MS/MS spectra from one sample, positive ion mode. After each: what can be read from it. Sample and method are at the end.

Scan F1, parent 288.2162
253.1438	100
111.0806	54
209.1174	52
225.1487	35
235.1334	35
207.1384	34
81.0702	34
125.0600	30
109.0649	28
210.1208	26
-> Tentative composition C15H30NO4+. This scan alone may not settle the call. Confidence 0.75. Observed at 2.7 min.
Peak assignments: m/z 225.1487 C13H21O3+ loss of C2H9NO | m/z 207.1384 C13H19O2+ loss of C2H11NO2 | m/z 125.0600 C7H9O2+ | m/z 111.0806 C7H11O+ | m/z 109.0649 C7H9O+ | m/z 81.0702 C6H9+

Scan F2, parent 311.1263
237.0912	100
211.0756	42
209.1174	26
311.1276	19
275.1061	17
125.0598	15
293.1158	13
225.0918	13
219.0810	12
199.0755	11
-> Tentative composition C19H19O4+. This scan alone may not settle the call. Confidence 0.81. Observed at 2.7 min.
Peak assignments: m/z 311.1276 C19H19O4+ (precursor) | m/z 275.1061 C19H15O2+ loss of 2 H2O | m/z 237.0912 C16H13O2+ loss of C3H6O2 | m/z 225.0918 C15H13O2+ loss of C4H6O2 | m/z 219.0810 C16H11O+ loss of C3H8O3 | m/z 211.0756 C14H11O2+ | m/z 199.0755 C13H11O2+ | m/z 125.0598 C7H9O2+

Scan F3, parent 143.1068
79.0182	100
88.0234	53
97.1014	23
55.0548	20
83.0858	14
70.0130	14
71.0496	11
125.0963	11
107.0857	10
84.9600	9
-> Ion C8H15O2+, likely [M+H]+ of C8H14O2; structure open. Some main peaks are unassigned, so the spectrum may be mixed. Observed at 3.0 min.

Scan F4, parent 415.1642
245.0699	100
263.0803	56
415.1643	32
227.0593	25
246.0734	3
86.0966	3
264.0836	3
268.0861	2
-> Candidate ion formulas, none certain: C17H27N4O6S+ (score 0.13, explains 96%). Observed at 2.8 min.

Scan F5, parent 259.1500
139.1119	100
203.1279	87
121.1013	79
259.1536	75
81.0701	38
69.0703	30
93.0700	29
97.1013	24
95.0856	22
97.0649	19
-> Small ions: 97.1013 C7H13+, 95.0856 C7H11+, 93.0700 C7H9+, 81.0701 C6H9+, 69.0703 C5H9+. Observed at 3.0 min.

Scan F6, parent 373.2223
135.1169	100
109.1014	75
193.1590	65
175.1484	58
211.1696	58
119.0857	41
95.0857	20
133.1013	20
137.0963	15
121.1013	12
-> Ion C19H33O7+, likely [M+H]+ of C19H32O7; structure open. Likely class: Fatty Acyls. Confidence 0.98. Observed at 2.8 min.
Possible structures for C19H32O7 [M+H]+ (probability): CC1=CC(=O)CC(C)(C)C1CCC(C)OC1OC(CO)C(O)C(O)C1O 12% | none of these 88%
Peak assignments: m/z 211.1696 C13H23O2+ | m/z 193.1590 C13H21O+ | m/z 175.1484 C13H19+ | m/z 137.0963 C9H13O+ | m/z 135.1169 C10H15+ | m/z 119.0857 C9H11+ | m/z 109.1014 C8H13+ | m/z 95.0857 C7H11+

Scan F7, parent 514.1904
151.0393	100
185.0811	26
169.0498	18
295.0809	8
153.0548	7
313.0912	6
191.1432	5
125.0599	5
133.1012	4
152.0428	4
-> [M+NH4]+ of C23H28O12; a weak lead is COc1cc(C(=O)OCC2OC(Oc3cc(OC)c(OC)c(OC)c3)C(O)C(O)C2O)ccc1O or something close to it. Confidence 0.53. Observed at 2.9 min.
Possible structures for C23H28O12 [M+NH4]+ (probability): COc1cc(C(=O)OCC2OC(Oc3cc(OC)c(OC)c(OC)c3)C(O)C(O)C2O)ccc1O 30% | none of these 70%
Peak assignments: m/z 313.0912 C14H17O8+ | m/z 295.0809 C14H15O7+ | m/z 191.1432 C13H19O+ | m/z 185.0811 C9H13O4+ | m/z 169.0498 C8H9O4+ | m/z 153.0548 C8H9O3+ | m/z 151.0393 C8H7O3+ | m/z 125.0599 C7H9O2+

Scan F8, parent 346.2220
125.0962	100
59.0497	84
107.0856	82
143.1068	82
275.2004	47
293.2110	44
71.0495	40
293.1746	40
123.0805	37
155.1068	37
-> Ion C17H32NO6+, likely [M+NH4]+ of C17H28O6; structure open. Confidence 0.85. Observed at 3.0 min.
Peak assignments: m/z 293.1746 C17H25O4+ loss of 2 H2O + NH3 | m/z 155.1068 C9H15O2+ | m/z 143.1068 C8H15O2+ | m/z 107.0856 C8H11+ | m/z 71.0495 C4H7O+ | m/z 59.0497 C3H7O+

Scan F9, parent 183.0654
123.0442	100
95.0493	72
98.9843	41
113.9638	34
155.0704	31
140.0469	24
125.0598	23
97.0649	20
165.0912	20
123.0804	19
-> [M+H]+ of C9H10O4; a weak lead is Syringaldehyde, COc1cc(C=O)cc(OC)c1O or something close to it. Likely class: Phenols. Confidence 0.54. Observed at 2.7 min.
Possible structures for C9H10O4 [M+H]+ (probability): Syringaldehyde, COc1cc(C=O)cc(OC)c1O 10% | none of these 90%
Peak assignments: m/z 155.0704 C8H11O3+ loss of CO | m/z 140.0469 C7H8O3+• | m/z 125.0598 C7H9O2+ loss of C2H2O2 | m/z 123.0442 C7H7O2+ loss of C2H4O2 | m/z 97.0649 C6H9O+ loss of C3H2O3 | m/z 95.0493 C6H7O+ loss of C3H4O3

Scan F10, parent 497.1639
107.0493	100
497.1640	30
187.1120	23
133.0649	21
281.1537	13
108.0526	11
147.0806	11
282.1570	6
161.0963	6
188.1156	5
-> Ion C21H30NaO12+, likely [M+Na]+ of C21H30O12; structure open. This scan alone may not settle the call. Confidence 0.90. Observed at 2.8 min.
Peak assignments: m/z 497.1640 C21H30NaO12+ (precursor) | m/z 281.1537 C19H21O2+ | m/z 187.1120 C13H15O+ | m/z 161.0963 C11H13O+ | m/z 147.0806 C10H11O+ | m/z 133.0649 C9H9O+ | m/z 107.0493 C7H7O+

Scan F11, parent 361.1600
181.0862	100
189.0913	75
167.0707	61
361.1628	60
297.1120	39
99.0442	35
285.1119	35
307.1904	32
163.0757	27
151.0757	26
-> Reads as calcium adduct ion (CaC15H31NO4S+). Confidence 0.52. Observed at 3.0 min.

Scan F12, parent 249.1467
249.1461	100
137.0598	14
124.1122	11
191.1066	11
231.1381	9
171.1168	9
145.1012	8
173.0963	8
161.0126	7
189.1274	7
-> Small ions: 171.1168 C13H15+, 145.1012 C11H13+, 124.1122 C8H14N+. Observed at 3.0 min.

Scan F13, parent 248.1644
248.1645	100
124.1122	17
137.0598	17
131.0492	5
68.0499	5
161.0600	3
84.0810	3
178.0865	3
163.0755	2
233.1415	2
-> Ion C15H22NO2+, likely [M+H]+ of C15H21NO2; structure open. Confidence 0.78. Observed at 2.9 min.
Peak assignments: m/z 248.1645 C15H22NO2+ (precursor) | m/z 233.1415 C14H19NO2+• | m/z 178.0865 C10H12NO2+ loss of C5H10 | m/z 163.0755 C10H11O2+ loss of C5H11N | m/z 161.0600 C10H9O2+ loss of C5H13N | m/z 137.0598 C8H9O2+ | m/z 131.0492 C9H7O+ | m/z 124.1122 C8H14N+ | m/z 84.0810 C5H10N+ | m/z 68.0499 C4H6N+

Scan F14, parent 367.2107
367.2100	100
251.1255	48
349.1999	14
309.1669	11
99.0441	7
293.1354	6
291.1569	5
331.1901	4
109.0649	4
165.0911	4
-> Reads as magnesium adduct ion (MgC16H36O5Cl+). Confidence 0.67. Observed at 3.0 min.

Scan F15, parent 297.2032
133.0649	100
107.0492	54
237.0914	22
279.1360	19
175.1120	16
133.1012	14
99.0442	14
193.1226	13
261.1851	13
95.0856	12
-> Tentative composition C17H29O4+. Confidence 0.75. Observed at 2.9 min.
Peak assignments: m/z 261.1851 C17H25O2+ loss of 2 H2O | m/z 193.1226 C12H17O2+ | m/z 133.0649 C9H9O+ | m/z 107.0492 C7H7O+ | m/z 99.0442 C5H7O2+ | m/z 95.0856 C7H11+

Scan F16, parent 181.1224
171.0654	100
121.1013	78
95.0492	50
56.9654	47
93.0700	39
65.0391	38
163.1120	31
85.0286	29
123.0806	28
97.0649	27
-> Ion C11H17O2+, likely [M+H]+ of C11H16O2; structure open. Confidence 0.79. Observed at 2.8 min.
Peak assignments: m/z 163.1120 C11H15O+ loss of H2O | m/z 97.0649 C6H9O+ loss of C5H8O | m/z 95.0492 C6H7O+ loss of C5H10O | m/z 93.0700 C7H9+ loss of C4H8O2 | m/z 85.0286 C4H5O2+ loss of C7H12 | m/z 65.0391 C5H5+

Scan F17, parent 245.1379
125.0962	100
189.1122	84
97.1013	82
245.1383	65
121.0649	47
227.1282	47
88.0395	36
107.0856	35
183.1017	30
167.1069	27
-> Ion C12H21O5+, likely [M+H]+ of C12H20O5; structure open. Confidence 0.70. Observed at 2.7 min.
Peak assignments: m/z 245.1383 C12H21O5+ (precursor) | m/z 227.1282 C12H19O4+ loss of H2O | m/z 189.1122 C9H17O4+ loss of C3H4O | m/z 183.1017 C10H15O3+ loss of C2H6O2 | m/z 167.1069 C10H15O2+ loss of C2H6O3 | m/z 121.0649 C8H9O+ | m/z 107.0856 C8H11+ | m/z 97.1013 C7H13+

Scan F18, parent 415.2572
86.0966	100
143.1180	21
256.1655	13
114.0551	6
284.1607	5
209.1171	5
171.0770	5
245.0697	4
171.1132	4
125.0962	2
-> Tentative composition C19H35N4O6+. This scan alone may not settle the call. Confidence 0.73. Observed at 2.8 min.
Peak assignments: m/z 284.1607 C13H22N3O4+ | m/z 256.1655 C12H22N3O3+ | m/z 209.1171 C12H17O3+ | m/z 171.0770 C7H11N2O3+ | m/z 143.1180 C7H15N2O+ | m/z 114.0551 C5H8NO2+ | m/z 86.0966 C5H12N+

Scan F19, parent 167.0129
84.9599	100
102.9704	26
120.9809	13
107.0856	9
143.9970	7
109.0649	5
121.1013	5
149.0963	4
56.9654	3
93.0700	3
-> Reads as inorganic or metal-containing ion. Confidence 0.80. Observed at 2.7 min.

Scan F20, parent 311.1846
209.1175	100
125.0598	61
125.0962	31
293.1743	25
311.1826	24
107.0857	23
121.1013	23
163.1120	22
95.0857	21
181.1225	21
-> Tentative composition C17H27O5+. This scan alone may not settle the call. Confidence 0.76. Observed at 2.8 min.
Peak assignments: m/z 311.1826 C17H27O5+ (precursor) | m/z 293.1743 C17H25O4+ loss of H2O | m/z 209.1175 C12H17O3+ | m/z 181.1225 C11H17O2+ | m/z 163.1120 C11H15O+ | m/z 125.0598 C7H9O2+ | m/z 107.0857 C8H11+ | m/z 95.0857 C7H11+

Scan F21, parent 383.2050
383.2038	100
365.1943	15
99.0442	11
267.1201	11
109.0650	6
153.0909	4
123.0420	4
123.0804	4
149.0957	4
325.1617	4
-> Neutral losses: H2O to 365.1943. Small ions: 109.0650 C7H9O+, 99.0442 C5H7O2+. Observed at 2.6 min.

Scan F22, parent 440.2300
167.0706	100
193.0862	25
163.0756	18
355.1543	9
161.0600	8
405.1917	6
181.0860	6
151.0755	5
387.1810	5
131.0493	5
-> Tentatively 5,5'-Dimethoxysecoisolariciresinol, COc1cc(CC(CO)C(CO)Cc2cc(OC)c(O)c(OC)c2)cc(OC)c1O (C22H30O8, [M+NH4]+). Confidence 0.54. Observed at 2.7 min.
Possible structures for C22H30O8 [M+NH4]+ (probability): 5,5'-Dimethoxysecoisolariciresinol, COc1cc(CC(CO)C(CO)Cc2cc(OC)c(O)c(OC)c2)cc(OC)c1O 54% | none of these 46%
Peak assignments: m/z 405.1917 C22H29O7+ loss of H2O + NH3 | m/z 387.1810 C22H27O6+ loss of 2 H2O + NH3 | m/z 355.1543 C21H23O5+ loss of CH11NO3 | m/z 193.0862 C11H13O3+ | m/z 181.0860 C10H13O3+ | m/z 167.0706 C9H11O3+ | m/z 163.0756 C10H11O2+ | m/z 161.0600 C10H9O2+ | m/z 151.0755 C9H11O2+ | m/z 131.0493 C9H7O+

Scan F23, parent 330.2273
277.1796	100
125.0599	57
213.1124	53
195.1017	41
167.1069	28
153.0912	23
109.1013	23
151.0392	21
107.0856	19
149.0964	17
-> Ion C17H32NO5+, likely [M+NH4]+ of C17H28O5; structure open. Confidence 0.90. Observed at 2.9 min.
Peak assignments: m/z 277.1796 C17H25O3+ loss of 2 H2O + NH3 | m/z 213.1124 C11H17O4+ | m/z 167.1069 C10H15O2+ | m/z 153.0912 C9H13O2+ | m/z 151.0392 C8H7O3+ | m/z 149.0964 C10H13O+ | m/z 125.0599 C7H9O2+ | m/z 109.1013 C8H13+ | m/z 107.0856 C8H11+

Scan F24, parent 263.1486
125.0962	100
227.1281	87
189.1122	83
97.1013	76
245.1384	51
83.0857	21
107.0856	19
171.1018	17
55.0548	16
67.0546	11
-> Probably MG 9:1;O2, C12H22O6, as [M+H]+. Confidence 0.78. Observed at 2.6 min.
Peak assignments: m/z 245.1384 C12H21O5+ loss of H2O | m/z 227.1281 C12H19O4+ loss of 2 H2O | m/z 189.1122 C9H17O4+ loss of C3H6O2 | m/z 171.1018 C9H15O3+ loss of C3H8O3 | m/z 107.0856 C8H11+ | m/z 97.1013 C7H13+ | m/z 83.0857 C6H11+ | m/z 67.0546 C5H7+ | m/z 55.0548 C4H7+

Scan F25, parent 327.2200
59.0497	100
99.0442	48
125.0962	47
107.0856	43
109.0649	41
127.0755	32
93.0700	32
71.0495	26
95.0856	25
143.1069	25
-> Small ions: 107.0856 C8H11+, 95.0856 C7H11+, 93.0700 C7H9+, 71.0495 C4H7O+, 59.0497 C3H7O+. Observed at 3.0 min.

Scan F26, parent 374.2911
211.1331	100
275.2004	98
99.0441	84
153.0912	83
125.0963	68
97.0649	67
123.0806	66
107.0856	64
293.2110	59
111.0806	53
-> Small ions: 111.0806 C7H11O+, 107.0856 C8H11+. Candidate ion formulas, none certain: C20H40NO5+ (score 0.36, explains 89%). Observed at 3.0 min.

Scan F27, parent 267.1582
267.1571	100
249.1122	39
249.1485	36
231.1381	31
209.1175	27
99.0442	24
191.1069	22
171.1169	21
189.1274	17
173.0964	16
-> Neutral losses: H2O to 249.1485, 2 H2O to 231.1381. Observed at 2.9 min.

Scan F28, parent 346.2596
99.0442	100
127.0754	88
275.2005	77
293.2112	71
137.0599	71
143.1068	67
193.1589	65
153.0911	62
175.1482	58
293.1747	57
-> Ion C18H36NO5+, likely [M+NH4]+ of C18H32O5; structure open. Confidence 0.88. Observed at 2.9 min.
Peak assignments: m/z 293.2112 C18H29O3+ loss of 2 H2O + NH3 | m/z 275.2005 C18H27O2+ loss of H9NO3 | m/z 175.1482 C13H19+ | m/z 153.0911 C9H13O2+ | m/z 143.1068 C8H15O2+ | m/z 137.0599 C8H9O2+ | m/z 127.0754 C7H11O2+ | m/z 99.0442 C5H7O2+

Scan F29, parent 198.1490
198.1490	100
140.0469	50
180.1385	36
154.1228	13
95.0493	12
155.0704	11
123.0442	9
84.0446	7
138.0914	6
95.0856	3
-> Composition C11H20NO2+; not identified further. Confidence 0.93. Observed at 2.9 min.
Peak assignments: m/z 198.1490 C11H20NO2+ (precursor) | m/z 180.1385 C11H18NO+ loss of H2O | m/z 154.1228 C9H16NO+ loss of C2H4O | m/z 138.0914 C8H12NO+ loss of C3H8O | m/z 95.0856 C7H11+ | m/z 95.0493 C6H7O+ | m/z 84.0446 C4H6NO+

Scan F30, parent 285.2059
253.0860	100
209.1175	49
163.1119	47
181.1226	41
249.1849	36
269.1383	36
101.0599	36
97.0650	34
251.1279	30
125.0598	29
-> Composition C16H29O4+; not identified further. Confidence 0.93. Observed at 2.9 min.
Peak assignments: m/z 249.1849 C16H25O2+ loss of 2 H2O | m/z 181.1226 C11H17O2+ | m/z 125.0598 C7H9O2+ | m/z 101.0599 C5H9O2+ | m/z 97.0650 C6H9O+

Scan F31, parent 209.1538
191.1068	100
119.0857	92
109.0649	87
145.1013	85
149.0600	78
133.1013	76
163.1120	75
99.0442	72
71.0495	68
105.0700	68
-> Ion C13H21O2+, likely [M+H]+ of C13H20O2; structure open. Confidence 0.75. Observed at 2.9 min.
Possible structures for C13H20O2 [M+H]+ (probability): CC(=O)C=CC12OC1(C)CCCC2(C)C 4% | CC(=O)C=CC1C(C)=CC(O)CC1(C)C 4% | CC(=O)C=CC1C(C)=CCC(O)C1(C)C 4% | none of these 88%
Peak assignments: m/z 163.1120 C11H15O+ loss of C2H6O | m/z 145.1013 C11H13+ loss of C2H8O2 | m/z 119.0857 C9H11+ loss of C4H10O2 | m/z 109.0649 C7H9O+ | m/z 105.0700 C8H9+ | m/z 99.0442 C5H7O2+ | m/z 71.0495 C4H7O+

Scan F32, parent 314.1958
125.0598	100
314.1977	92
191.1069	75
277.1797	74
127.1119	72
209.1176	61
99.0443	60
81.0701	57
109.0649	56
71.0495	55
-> Ion C16H28NO5+, likely [M+NH4]+ of C16H24O5; structure open. Confidence 0.80. Observed at 2.7 min.
Peak assignments: m/z 314.1977 C16H28NO5+ (precursor) | m/z 209.1176 C12H17O3+ | m/z 127.1119 C8H15O+ | m/z 125.0598 C7H9O2+ | m/z 109.0649 C7H9O+ | m/z 99.0443 C5H7O2+ | m/z 81.0701 C6H9+ | m/z 71.0495 C4H7O+

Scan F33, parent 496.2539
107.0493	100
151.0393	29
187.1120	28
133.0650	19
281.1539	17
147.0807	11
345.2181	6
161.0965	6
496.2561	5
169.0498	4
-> [M+NH4]+ of C25H34O9; a weak lead is OCC1OC(OC(CCc2ccc(O)cc2)CC(O)CCc2ccc(O)cc2)C(O)C(O)C1O or something close to it. Confidence 0.50. Observed at 2.8 min.
Possible structures for C25H34O9 [M+NH4]+ (probability): OCC1OC(OC(CCc2ccc(O)cc2)CC(O)CCc2ccc(O)cc2)C(O)C(O)C1O 50% | OCC1OC(OC(CCc2ccc(O)cc2)C(O)CCCc2ccc(O)cc2)C(O)C(O)C1O 6% | none of these 44%
Peak assignments: m/z 496.2561 C25H38NO9+ (precursor) | m/z 187.1120 C13H15O+ | m/z 169.0498 C8H9O4+ | m/z 161.0965 C11H13O+ | m/z 151.0393 C8H7O3+ | m/z 147.0807 C10H11O+ | m/z 133.0650 C9H9O+ | m/z 107.0493 C7H7O+

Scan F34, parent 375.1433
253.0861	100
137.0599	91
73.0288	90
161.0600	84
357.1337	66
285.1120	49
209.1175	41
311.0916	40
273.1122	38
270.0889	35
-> Composition C20H23O7+; not identified further. This scan alone may not settle the call. Confidence 0.94. Observed at 2.8 min.
Peak assignments: m/z 357.1337 C20H21O6+ loss of H2O | m/z 311.0916 C18H15O5+ loss of C2H8O2 | m/z 285.1120 C17H17O4+ loss of C3H6O3 | m/z 273.1122 C16H17O4+ | m/z 270.0889 C16H14O4+• | m/z 253.0861 C16H13O3+ | m/z 209.1175 C12H17O3+ | m/z 161.0600 C10H9O2+ | m/z 137.0599 C8H9O2+ | m/z 73.0288 C3H5O2+

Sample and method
Organism or sample type: Homo sapiens
Instrument: Q Exactive
Sample: material: vagina; clinical group: healthy; extract: ethanol-water (9:1); method: C18 positive ESI, Q Exactive
Dataset: Amerindians UrbanizationGradient
Keywords: feces, urine, skin, urban
